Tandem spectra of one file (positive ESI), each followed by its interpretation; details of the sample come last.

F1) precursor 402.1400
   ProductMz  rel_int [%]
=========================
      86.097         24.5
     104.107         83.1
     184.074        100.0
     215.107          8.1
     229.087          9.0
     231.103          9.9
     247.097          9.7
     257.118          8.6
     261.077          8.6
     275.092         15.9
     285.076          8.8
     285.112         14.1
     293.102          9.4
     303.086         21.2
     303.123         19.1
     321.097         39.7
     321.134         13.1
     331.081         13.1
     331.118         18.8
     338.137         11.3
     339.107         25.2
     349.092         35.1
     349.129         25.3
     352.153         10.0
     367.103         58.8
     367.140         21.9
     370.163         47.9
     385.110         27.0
Losses from the precursor: H2O + NH3 to 367.103. Ranked ion formulas (unconfirmed): C17H24NO10+ (score 0.73, explains 65%). Under C17H24NO10+: fragments: 367.103 C17H19O9+, 349.092 C17H17O8+, 339.107 C16H19O8+, 331.081 C17H15O7+, 321.097 C16H17O7+, 303.086 C16H15O6+, 293.102 C15H17O6+, 285.076 C16H13O5+, 275.092 C15H15O5+, 261.077 C14H13O5+, 257.118 C16H17O3+, 247.097 C14H15O4+, 231.103 C14H15O3+, 229.087 C14H13O3+, 215.107 C14H15O2+. Eluted at 2.5 min.

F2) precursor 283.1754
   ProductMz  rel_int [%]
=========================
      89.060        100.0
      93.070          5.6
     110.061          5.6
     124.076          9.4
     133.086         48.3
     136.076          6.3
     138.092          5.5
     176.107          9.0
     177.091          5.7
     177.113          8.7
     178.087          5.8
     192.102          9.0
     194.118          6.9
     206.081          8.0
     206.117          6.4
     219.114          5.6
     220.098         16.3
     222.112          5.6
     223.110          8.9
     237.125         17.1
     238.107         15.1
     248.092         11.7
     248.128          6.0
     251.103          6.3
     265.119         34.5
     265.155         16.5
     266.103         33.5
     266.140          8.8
Small ions: 138.092 C8H12NO+, 136.076 C8H10NO+, 133.086 C6H13O3+, 124.076 C7H10NO+, 110.061 C6H8NO+, 89.060 C4H9O2+. Often a marker: 133.086 (polyethylene glycol unit), 89.060 (polyethylene glycol unit); isomers are possible. Eluted at 2.4 min.

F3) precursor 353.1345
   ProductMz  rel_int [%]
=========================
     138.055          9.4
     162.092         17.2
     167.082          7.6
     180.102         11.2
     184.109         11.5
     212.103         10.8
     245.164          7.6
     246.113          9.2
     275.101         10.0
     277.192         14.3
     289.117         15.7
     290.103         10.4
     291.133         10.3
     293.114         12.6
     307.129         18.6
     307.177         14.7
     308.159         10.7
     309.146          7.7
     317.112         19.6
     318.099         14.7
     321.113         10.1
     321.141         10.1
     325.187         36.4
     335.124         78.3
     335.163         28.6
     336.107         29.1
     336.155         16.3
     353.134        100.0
Tentative composition C16H21N2O7+. Eluted at 2.3 min.

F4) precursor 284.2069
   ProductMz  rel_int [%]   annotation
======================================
      87.044          6.1    C4H7O2+
      89.060         65.6    C4H9O2+
      99.044          6.5    C5H7O2+
     103.039         13.5    C4H7O3+
     111.044          4.4    C6H7O2+
     124.076          4.2
     133.086         55.1   C6H13O3+
     151.097          7.3   C6H15O4+
     177.114          7.7
     178.086          5.1
     195.124          4.8 C8H19O5+ (loss of C4H11NO)
     206.081          7.9
     220.061          4.4
     220.097         11.2
     222.113          4.7
     223.123          8.6
     224.091          7.0
     238.107         10.9
     239.150        100.0 C10H23O6+ (loss of C2H7N)
     240.150         17.3
     248.091          8.2
     248.127          4.5
     266.064          4.8
     266.103         21.7
     266.141          9.1
     266.177          9.4
     267.088          5.9
     267.134         28.5
Likely formula C12H26O6 ([M+NH4]+, ion C12H30NO6+). Likely class: Organooxygen compounds. Eluted at 2.4 min.
Candidates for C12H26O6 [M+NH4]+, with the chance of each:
3,6,9,12,15-Pentaoxaheptadecan-1-ol, CCOCCOCCOCCOCCOCCO (0.41)
not listed (0.59)

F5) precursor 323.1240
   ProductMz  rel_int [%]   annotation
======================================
     122.096          4.8    C8H12N+
     123.105         15.4
     124.076          5.7   C7H10NO+
     124.108         13.4
     141.066          5.4  C6H9N2O2+
     158.081         15.0  C7H12NO3+
     166.098          8.2
     192.174          7.2
     193.178         18.8
     216.103          4.7 C13H14NO2+
     232.098          4.6 C13H14NO3+ (loss of C2H5NO3)
     259.107          8.3 C14H15N2O3+ (loss of CH2O2 + H2O)
     260.092          5.4 C14H14NO4+ (loss of CH5NO2)
     261.125          7.2 C14H17N2O3+ (loss of CH2O3)
     263.103          7.8 C13H15N2O4+ (loss of C2H4O2)
     273.087          6.9 C14H13N2O4+ (loss of CH6O2)
     277.119         18.8 C14H17N2O4+ (loss of CH2O2)
     279.134          5.2 C14H19N2O4+ (loss of CO2)
     287.102          8.7 C15H15N2O4+ (loss of 2 H2O)
     291.098         14.1 C14H15N2O5+ (loss of CH4O)
     291.134          7.1
     295.207          4.7
     305.113         40.6 C15H17N2O5+ (loss of H2O)
     305.150         22.5
     305.193         11.6
     306.097          9.3 C15H16NO6+ (loss of NH3)
     306.142          9.1
     323.125        100.0 C15H19N2O6+ precursor
Likely formula C15H18N2O6 ([M+H]+, ion C15H19N2O6+). Eluted at 2.2 min.

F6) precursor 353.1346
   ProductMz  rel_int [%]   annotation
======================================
     110.060          8.9    C6H8NO+
     124.076          7.9   C7H10NO+
     138.055          8.5   C7H8NO2+
     200.092          6.3  C9H14NO4+
     246.113          8.5 C14H16NO3+
     261.122          6.4
     262.107          6.3 C14H16NO4+ (loss of C2H5NO3)
     272.092          7.0 C15H14NO4+ (loss of CH7NO3)
     274.107          6.6 C15H16NO4+ (loss of CH5NO3)
     275.102         11.0 C14H15N2O4+ (loss of C2H6O3)
     289.117         20.1 C12H19NO7+•
     290.103          9.6 C15H16NO5+ (loss of CH5NO2)
     291.136          9.7
     293.114         14.6 C14H17N2O5+ (loss of C2H4O2)
     307.129         19.3 C15H19N2O5+ (loss of CH2O2)
     308.112          6.5
     309.141          7.2
     317.112         17.7
     318.099         12.8
     318.138          9.9
     321.108         15.4 C15H17N2O6+ (loss of CH4O)
     321.145         10.8
     325.188          6.5
     335.124         73.9 C16H19N2O6+ (loss of H2O)
     335.162         23.2
     336.111         25.4
     336.151         17.6
     353.134        100.0 C16H21N2O7+ precursor
Tentative composition C16H21N2O7+. Eluted at 2.5 min.

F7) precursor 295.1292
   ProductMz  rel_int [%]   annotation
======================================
      86.097         12.7    C5H12N+
     120.081          5.4    C8H10N+
     124.076          3.9   C7H10NO+
     136.076          3.5   C8H10NO+
     166.086          4.1  C9H12NO2+
     179.057         12.8
     180.041         11.2
     188.107          3.6  C12H14NO+
     195.077          3.3 C9H11N2O3+
     206.118          3.7 C12H16NO2+ (loss of C2H3NO3)
     231.114          9.6
     232.097          4.8 C13H14NO3+ (loss of CH5NO2)
     233.129          9.4 C13H17N2O2+ (loss of CH2O3)
     234.113          4.6 C13H16NO3+ (loss of CH3NO2)
     235.109          5.9
     249.124         10.7 C13H17N2O3+ (loss of CH2O2)
     250.106          4.8
     250.145          3.9
     251.139          5.0 C13H19N2O3+ (loss of CO2)
     259.107          6.5 C14H15N2O3+ (loss of 2 H2O)
     260.091          3.9 C14H14NO4+ (loss of H2O + NH3)
     263.103          7.4 C13H15N2O4+ (loss of CH4O)
     277.083          5.2
     277.118         44.9 C14H17N2O4+ (loss of H2O)
     277.154          5.2
     278.100          8.0
     278.148          3.4
     295.130        100.0 C14H19N2O5+ precursor
Tentative composition C14H19N2O5+. Eluted at 2.3 min.

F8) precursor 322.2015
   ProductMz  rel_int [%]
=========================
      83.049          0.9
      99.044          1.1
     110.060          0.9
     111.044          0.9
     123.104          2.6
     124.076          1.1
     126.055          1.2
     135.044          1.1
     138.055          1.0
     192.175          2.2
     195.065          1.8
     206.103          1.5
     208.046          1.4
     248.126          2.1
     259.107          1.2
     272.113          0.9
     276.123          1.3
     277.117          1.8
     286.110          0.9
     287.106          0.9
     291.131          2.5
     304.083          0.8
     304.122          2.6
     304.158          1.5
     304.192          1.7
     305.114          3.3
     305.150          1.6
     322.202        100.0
Tentative composition C18H28NO4+. A better scan would help confirm this. Eluted at 2.3 min.

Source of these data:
Source given for the study: Ocean Environmental Samples
Instrument: Q Exactive
This injection: method: Q Exactive
Title: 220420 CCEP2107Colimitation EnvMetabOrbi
